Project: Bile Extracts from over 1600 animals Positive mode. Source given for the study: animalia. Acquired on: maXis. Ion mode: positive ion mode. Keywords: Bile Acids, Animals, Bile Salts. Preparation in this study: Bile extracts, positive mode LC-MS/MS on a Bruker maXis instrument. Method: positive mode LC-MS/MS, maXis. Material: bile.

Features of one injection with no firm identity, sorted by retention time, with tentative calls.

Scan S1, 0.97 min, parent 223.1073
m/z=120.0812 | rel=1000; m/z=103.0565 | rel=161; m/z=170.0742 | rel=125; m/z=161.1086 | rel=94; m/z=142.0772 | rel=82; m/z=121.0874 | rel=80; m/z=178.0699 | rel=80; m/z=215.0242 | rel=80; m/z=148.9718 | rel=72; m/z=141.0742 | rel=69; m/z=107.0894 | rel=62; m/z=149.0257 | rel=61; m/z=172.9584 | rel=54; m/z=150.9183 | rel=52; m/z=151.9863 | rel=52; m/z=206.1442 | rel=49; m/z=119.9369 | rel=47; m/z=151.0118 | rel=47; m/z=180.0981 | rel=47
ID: C11H15N2O3+; most likely C11H14N2O3 as [M+H]+. No structure assigned.
Peak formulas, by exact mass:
  120.0812: C8H10N+

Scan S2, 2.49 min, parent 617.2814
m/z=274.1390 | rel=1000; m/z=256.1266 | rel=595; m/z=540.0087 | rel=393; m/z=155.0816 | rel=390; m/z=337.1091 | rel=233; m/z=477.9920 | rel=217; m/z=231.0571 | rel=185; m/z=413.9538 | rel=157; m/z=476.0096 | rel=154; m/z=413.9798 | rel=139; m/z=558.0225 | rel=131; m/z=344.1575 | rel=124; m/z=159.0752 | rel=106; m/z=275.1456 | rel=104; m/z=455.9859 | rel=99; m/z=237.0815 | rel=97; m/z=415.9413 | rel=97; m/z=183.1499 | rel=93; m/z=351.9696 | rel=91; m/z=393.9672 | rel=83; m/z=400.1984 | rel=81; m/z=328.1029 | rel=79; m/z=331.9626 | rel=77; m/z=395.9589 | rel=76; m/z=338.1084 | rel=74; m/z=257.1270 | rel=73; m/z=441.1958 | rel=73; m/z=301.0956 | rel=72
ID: No confident formula. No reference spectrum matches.

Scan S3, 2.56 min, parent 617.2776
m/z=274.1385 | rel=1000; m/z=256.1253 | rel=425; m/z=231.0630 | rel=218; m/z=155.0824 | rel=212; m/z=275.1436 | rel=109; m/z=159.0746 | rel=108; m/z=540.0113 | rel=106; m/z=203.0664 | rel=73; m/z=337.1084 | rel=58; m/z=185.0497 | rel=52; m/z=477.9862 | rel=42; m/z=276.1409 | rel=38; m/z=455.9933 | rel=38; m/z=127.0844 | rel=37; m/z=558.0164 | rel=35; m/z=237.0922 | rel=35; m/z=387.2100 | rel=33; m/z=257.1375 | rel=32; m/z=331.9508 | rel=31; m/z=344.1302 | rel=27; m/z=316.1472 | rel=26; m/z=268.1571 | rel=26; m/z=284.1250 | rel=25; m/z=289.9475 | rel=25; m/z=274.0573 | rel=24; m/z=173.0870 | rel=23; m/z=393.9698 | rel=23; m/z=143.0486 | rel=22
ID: C25H41N6O12+; most likely C25H40N6O12 as [M+H]+. No structure assigned. Class: Polypeptides.
Peak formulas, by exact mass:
  256.1253: C6H18N5O6+
  274.1385: C11H20N3O5+

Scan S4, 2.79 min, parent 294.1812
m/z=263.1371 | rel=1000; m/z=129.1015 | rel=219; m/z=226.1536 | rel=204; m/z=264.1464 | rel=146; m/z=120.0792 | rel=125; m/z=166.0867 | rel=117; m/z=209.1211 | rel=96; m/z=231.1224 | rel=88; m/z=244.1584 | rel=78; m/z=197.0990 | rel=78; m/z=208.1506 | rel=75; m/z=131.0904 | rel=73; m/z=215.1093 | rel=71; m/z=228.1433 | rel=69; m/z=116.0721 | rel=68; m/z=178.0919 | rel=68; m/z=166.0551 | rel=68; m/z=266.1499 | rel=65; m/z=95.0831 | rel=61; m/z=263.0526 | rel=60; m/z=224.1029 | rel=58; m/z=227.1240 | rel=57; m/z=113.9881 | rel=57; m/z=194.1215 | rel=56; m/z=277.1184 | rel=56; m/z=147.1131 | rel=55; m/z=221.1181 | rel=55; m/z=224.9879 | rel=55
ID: Candidate ion formulas, none certain: C15H24N3O3+ (score 0.12, explains 48%). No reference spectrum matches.

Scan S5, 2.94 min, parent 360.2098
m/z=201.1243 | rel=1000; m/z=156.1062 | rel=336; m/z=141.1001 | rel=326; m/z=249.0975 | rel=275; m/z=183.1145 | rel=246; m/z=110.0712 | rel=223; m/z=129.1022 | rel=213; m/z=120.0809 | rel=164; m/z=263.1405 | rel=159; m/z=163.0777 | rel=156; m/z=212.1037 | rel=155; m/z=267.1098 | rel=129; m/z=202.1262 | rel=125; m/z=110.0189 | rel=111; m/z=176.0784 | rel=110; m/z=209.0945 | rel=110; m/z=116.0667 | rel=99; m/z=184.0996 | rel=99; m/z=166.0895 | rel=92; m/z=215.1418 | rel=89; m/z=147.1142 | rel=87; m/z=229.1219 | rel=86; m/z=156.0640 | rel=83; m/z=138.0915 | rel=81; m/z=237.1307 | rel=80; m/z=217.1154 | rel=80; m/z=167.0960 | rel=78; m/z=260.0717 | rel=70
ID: Ion formula C16H30N3O6+; adduct and structure open. A better scan would help confirm this.

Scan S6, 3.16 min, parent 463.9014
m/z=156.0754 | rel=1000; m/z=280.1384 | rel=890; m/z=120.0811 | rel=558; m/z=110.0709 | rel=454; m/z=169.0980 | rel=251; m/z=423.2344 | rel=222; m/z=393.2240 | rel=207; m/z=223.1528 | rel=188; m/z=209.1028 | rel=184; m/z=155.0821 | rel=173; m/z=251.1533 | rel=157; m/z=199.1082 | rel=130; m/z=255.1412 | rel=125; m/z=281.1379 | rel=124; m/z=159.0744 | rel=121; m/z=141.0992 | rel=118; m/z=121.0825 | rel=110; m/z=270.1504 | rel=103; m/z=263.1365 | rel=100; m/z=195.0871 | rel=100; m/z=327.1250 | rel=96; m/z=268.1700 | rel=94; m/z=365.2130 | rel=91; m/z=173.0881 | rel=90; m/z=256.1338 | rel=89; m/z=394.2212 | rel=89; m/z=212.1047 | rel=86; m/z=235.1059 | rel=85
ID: Fragments with one fitting formula: 120.0811 C8H10N+. Commonly read as 120.0811 (phenylalanine immonium), though other structures fit. No confident formula. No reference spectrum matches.

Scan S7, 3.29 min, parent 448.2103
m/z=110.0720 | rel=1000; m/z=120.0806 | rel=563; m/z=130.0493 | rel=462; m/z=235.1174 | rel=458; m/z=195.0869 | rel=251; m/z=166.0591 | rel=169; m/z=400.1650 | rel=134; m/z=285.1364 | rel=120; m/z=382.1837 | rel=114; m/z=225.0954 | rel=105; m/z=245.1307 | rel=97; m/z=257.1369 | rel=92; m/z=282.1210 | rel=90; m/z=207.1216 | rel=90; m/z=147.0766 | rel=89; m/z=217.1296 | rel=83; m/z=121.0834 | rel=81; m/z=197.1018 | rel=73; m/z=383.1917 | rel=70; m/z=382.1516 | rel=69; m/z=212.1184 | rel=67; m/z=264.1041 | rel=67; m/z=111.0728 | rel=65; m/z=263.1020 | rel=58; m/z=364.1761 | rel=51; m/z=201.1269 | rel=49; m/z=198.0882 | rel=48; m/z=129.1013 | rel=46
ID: Fragments with one fitting formula: 130.0493 C5H8NO3+, 120.0806 C8H10N+. Commonly read as 120.0806 (phenylalanine immonium), though other structures fit. Candidate ion formulas, none certain: C19H34N3O7S+ (score 0.10, explains 100%). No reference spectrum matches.

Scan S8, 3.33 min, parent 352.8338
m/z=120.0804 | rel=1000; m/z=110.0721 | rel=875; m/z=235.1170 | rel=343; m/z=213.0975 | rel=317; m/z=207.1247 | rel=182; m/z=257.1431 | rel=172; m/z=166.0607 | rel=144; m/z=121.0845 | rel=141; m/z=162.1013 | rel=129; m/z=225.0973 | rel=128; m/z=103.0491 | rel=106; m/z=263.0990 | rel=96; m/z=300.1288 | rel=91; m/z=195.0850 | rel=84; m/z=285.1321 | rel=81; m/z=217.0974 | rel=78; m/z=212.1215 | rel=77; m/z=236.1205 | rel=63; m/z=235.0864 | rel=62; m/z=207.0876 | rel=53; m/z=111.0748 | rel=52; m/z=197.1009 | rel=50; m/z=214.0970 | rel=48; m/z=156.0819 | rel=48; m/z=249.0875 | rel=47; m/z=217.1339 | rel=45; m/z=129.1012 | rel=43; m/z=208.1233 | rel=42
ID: Fragments with one fitting formula: 120.0804 C8H10N+, 103.0491 C3H7N2O2+. Commonly read as 120.0804 (phenylalanine immonium), though other structures fit. No confident formula. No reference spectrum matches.

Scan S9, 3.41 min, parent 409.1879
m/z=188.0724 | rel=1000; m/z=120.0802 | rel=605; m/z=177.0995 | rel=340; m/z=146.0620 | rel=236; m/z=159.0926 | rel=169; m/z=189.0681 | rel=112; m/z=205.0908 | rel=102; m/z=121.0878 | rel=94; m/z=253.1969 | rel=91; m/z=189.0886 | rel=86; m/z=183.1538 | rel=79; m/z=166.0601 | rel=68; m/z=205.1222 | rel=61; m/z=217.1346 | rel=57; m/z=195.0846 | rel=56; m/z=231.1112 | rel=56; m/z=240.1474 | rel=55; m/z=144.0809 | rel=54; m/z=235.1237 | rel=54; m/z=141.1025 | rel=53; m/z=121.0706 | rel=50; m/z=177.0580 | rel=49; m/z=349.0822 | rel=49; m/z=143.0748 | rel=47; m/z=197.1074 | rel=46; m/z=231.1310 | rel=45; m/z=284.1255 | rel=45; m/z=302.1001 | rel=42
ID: Tentative composition C22H25N4O4+.

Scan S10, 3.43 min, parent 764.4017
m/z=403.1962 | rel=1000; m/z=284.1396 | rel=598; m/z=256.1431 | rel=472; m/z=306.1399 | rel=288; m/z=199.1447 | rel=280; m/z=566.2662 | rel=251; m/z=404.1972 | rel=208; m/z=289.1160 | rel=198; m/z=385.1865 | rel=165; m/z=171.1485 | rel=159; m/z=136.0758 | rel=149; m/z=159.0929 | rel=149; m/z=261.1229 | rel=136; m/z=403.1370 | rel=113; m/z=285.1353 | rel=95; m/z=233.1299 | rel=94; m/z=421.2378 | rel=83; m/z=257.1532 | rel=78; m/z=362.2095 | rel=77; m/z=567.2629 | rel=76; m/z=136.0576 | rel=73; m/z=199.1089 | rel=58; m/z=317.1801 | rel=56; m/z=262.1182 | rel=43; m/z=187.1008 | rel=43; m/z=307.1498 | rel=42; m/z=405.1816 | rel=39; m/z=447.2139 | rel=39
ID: [M+H]+ of C39H53N7O9; probably CC(C)C(N)C(=O)NC(C(=O)NC(Cc1ccc(O)cc1)C(=O)N1CCCC1C(=O)NC(Cc1c[nH]c2ccccc12)C(=O)NC(C(=O)O)C(C)O)C(C)C or a near isomer. Class: Polypeptides.
Peak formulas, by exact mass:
  136.0758: C8H10NO+
  171.1485: C9H19N2O+
  199.1447: C10H19N2O2+
  233.1299: C18H17+
  256.1431: C15H18N3O+
  257.1532: C17H21O2+
  261.1229: C14H17N2O3+
  262.1182: C13H16N3O3+
  289.1160: C15H17N2O4+
  306.1399: C10H20N5O6+
  317.1801: C13H25N4O5+
Chance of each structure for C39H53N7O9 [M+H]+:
  CC(C)C(N)C(=O)NC(C(=O)NC(Cc1ccc(O)cc1)C(=O)N1CCCC1C(=O)NC(Cc1c[nH]c2ccccc12)C(=O)NC(C(=O)O)C(C)O)C(C)C: 0.72
  not listed: 0.28

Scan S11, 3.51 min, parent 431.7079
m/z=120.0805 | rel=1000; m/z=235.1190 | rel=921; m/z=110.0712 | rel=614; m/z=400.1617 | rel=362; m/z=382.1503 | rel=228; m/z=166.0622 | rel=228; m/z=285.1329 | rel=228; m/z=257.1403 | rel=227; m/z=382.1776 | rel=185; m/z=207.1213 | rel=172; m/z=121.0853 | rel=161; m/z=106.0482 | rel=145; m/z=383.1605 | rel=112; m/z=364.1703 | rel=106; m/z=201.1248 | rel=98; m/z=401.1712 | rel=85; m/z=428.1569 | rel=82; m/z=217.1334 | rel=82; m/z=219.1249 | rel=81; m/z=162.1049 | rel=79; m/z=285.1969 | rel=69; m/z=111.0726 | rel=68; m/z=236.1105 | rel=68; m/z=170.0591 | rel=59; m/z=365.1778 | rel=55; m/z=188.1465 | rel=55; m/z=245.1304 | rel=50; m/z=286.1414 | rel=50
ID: Fragments with one fitting formula: 120.0805 C8H10N+, 106.0482 C3H8NO3+. Commonly read as 120.0805 (phenylalanine immonium), though other structures fit. No confident formula. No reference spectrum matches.

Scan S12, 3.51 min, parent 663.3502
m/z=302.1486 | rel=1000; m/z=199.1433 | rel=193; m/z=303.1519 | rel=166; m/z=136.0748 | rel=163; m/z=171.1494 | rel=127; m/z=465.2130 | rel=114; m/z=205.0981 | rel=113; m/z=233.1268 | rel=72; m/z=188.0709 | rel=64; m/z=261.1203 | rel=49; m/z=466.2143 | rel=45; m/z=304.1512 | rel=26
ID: [M+H]+ of C35H46N6O7; probably Tynorphin, CC(C)C(N)C(=O)NC(C(=O)NC(Cc1ccc(O)cc1)C(=O)N1CCCC1C(=O)NC(Cc1c[nH]c2ccccc12)C(=O)O)C(C)C or a near isomer. Class: Polypeptides.
Peak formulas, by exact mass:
  136.0748: C8H10NO+
  171.1494: C9H19N2O+
  188.0709: C11H10NO2+
  199.1433: C10H19N2O2+
  233.1268: C13H17N2O2+
  302.1486: C16H20N3O3+
  465.2130: C25H29N4O5+
Chance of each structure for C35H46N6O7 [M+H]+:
  Tynorphin, CC(C)C(N)C(=O)NC(C(=O)NC(Cc1ccc(O)cc1)C(=O)N1CCCC1C(=O)NC(Cc1c[nH]c2ccccc12)C(=O)O)C(C)C: 0.76
  not listed: 0.24

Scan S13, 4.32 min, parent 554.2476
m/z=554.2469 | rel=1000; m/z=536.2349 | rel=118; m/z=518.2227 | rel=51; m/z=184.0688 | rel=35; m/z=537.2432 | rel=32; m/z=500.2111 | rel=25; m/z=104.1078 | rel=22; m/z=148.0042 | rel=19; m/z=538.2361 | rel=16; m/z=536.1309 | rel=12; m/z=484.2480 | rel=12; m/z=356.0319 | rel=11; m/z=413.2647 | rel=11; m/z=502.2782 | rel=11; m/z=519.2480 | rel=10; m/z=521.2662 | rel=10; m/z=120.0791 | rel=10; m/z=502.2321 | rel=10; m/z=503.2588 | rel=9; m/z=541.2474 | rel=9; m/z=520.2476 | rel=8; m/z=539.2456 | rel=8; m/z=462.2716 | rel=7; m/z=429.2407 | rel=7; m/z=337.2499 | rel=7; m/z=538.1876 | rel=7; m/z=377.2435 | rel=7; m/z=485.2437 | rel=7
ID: Tentative composition C29H36N3O8+. A better scan would help confirm this.
Peak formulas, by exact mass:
  104.1078: C5H14NO+
  120.0791: C8H10N+
  518.2227: C29H32N3O6+
  536.2349: C29H34N3O7+
  554.2469: C29H36N3O8+ precursor

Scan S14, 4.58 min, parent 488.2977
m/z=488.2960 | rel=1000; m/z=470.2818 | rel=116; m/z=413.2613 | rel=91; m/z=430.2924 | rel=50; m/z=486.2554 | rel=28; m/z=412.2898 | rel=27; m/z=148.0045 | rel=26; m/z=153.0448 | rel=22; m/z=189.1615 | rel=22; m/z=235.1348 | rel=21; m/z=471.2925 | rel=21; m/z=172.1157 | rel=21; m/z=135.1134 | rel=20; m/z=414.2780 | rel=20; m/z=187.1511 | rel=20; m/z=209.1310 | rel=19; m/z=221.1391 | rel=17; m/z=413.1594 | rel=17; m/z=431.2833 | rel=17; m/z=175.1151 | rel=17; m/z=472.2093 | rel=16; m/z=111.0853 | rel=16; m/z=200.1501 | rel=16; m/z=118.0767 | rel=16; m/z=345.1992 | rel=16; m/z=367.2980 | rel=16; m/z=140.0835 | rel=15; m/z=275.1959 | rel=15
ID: Ion formula C26H43NNaO6+; adduct and structure open.

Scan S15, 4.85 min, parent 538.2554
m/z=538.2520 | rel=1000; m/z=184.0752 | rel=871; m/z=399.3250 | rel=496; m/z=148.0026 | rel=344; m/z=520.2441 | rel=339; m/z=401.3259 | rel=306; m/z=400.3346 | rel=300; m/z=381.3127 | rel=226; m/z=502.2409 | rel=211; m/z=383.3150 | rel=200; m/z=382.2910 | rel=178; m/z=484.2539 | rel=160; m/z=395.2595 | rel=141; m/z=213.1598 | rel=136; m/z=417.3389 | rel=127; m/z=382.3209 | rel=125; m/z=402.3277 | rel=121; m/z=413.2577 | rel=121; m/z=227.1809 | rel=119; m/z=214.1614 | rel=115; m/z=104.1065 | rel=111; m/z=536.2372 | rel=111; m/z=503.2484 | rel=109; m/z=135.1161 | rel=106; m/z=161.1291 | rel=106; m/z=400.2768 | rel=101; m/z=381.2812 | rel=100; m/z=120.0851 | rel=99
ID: Losses from the precursor: H2O to 520.2441. Fragments with one fitting formula: 135.1161 C10H15+, 104.1065 C5H14NO+. No confident formula. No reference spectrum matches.

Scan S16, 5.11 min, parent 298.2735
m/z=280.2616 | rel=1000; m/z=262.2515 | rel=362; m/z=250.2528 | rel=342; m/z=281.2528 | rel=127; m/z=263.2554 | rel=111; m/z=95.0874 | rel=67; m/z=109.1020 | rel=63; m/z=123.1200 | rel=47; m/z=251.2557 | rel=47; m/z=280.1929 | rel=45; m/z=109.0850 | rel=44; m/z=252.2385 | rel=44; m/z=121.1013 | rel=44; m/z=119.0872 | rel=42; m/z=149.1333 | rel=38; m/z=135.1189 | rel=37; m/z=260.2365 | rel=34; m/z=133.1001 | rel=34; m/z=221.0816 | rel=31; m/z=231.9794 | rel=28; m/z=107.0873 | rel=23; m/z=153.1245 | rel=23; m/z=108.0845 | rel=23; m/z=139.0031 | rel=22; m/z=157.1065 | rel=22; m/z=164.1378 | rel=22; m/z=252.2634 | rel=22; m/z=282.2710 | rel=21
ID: C18H36NO2+; most likely C18H35NO2 as [M+H]+. No structure assigned.
Peak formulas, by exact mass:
  109.1020: C8H13+
  121.1013: C9H13+
  250.2528: C17H32N+
  262.2515: C18H32N+
  280.2616: C18H34NO+

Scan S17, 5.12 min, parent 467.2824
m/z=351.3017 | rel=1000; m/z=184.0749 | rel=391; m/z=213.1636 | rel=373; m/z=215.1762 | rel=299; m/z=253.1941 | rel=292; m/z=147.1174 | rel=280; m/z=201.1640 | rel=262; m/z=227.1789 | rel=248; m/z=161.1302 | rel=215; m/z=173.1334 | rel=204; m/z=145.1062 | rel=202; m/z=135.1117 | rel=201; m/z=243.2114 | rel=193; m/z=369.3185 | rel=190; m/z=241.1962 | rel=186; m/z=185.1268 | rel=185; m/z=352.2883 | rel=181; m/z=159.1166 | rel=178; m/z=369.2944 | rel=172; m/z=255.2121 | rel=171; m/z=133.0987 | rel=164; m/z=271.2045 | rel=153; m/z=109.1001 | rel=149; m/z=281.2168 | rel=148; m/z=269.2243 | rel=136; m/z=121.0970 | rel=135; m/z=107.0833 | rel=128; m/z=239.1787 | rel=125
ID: Fragments with one fitting formula: 159.1166 C12H15+, 147.1174 C11H15+, 135.1117 C5H15N2O2+. No confident formula. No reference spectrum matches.

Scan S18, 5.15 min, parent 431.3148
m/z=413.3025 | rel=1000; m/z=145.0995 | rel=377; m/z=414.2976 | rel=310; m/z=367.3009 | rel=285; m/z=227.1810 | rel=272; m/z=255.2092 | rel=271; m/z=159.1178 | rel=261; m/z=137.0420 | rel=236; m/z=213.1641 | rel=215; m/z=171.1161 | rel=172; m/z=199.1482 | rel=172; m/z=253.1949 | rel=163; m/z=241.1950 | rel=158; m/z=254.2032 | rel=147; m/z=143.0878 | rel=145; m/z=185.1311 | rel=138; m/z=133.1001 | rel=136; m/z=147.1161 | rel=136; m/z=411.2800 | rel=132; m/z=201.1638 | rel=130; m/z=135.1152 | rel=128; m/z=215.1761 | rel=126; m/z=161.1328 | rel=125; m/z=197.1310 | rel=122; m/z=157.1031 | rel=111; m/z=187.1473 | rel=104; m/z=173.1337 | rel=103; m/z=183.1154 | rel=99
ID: [M+H-2H2O]+ of C27H46O6; probably CC(CCCC(CO)C(=O)O)C1CCC2C3C(O)CC4CC(O)CCC4(C)C3CC(O)C12C or a near isomer. Class: Steroids and steroid derivatives.
Peak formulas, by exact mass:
  133.1001: C10H13+
  135.1152: C10H15+
  145.0995: C11H13+
  147.1161: C11H15+
  161.1328: C12H17+
  171.1161: C13H15+
  183.1154: C14H15+
  185.1311: C14H17+
  187.1473: C14H19+
  197.1310: C15H17+
  199.1482: C15H19+
  201.1638: C15H21+
  213.1641: C16H21+
  241.1950: C18H25+
  253.1949: C19H25+
  255.2092: C19H27+
  367.3009: C26H39O+
  413.3025: C27H41O3+
Chance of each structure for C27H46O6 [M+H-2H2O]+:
  CC(CCCC(CO)C(=O)O)C1CCC2C3C(O)CC4CC(O)CCC4(C)C3CC(O)C12C: 0.29
  CC(CCC(O)C(C)C(=O)O)C1CCC2C3C(O)CC4CC(O)CCC4(C)C3CC(O)C12C: 0.07
  CC(CC(O)CC(C)C1CCC2C3C(O)CC4CC(O)CCC4(C)C3CC(O)C12C)C(=O)O: 0.04
  not listed: 0.60

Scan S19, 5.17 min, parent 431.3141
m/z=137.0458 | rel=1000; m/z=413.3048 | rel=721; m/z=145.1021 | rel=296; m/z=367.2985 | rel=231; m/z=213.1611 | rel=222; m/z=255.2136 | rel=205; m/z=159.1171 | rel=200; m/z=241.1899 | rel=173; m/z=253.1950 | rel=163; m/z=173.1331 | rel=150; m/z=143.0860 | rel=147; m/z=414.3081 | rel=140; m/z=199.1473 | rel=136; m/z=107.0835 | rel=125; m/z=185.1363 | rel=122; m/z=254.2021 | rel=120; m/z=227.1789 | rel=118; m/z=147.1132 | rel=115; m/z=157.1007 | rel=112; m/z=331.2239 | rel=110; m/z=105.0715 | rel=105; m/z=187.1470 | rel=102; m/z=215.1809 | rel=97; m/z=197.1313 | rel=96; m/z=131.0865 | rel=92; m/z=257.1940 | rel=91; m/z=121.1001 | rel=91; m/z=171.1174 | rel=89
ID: Ion formula C27H43O4+; adduct and structure open. A better scan would help confirm this.
